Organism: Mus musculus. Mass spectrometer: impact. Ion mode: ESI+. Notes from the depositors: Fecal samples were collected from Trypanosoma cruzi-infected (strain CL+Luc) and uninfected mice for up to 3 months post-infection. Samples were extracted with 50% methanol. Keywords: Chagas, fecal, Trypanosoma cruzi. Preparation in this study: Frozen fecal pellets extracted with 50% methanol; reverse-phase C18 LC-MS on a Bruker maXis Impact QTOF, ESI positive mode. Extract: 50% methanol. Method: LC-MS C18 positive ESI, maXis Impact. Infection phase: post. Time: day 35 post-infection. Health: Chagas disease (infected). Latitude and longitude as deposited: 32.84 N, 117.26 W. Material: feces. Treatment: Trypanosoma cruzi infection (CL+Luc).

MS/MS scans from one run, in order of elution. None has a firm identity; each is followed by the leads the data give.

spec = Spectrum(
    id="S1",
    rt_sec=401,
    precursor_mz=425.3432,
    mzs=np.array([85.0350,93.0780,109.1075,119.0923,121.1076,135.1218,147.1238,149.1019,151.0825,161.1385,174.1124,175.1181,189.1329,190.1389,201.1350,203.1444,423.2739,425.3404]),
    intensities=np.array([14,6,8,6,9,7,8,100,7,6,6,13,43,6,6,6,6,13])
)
Ion formula probably C29H45O2+. Much of the strong signal is not assigned to this ion.

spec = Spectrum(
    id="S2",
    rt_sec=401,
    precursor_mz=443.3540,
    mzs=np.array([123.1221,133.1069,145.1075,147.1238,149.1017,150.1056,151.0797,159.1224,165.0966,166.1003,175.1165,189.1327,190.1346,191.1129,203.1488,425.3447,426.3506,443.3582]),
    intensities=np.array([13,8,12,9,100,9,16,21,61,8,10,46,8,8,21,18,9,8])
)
Ion formula C29H47O3+; adduct and structure open. A better scan would help confirm this. Much of the strong signal is not assigned to this ion.

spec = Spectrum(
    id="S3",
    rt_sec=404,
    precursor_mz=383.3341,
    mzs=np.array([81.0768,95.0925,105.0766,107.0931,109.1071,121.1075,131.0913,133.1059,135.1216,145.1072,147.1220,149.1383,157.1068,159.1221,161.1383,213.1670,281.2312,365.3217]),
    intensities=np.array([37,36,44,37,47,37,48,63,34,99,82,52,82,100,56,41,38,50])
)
Ion formula C27H43O+; adduct and structure open. Much of the strong signal is not assigned to this ion.
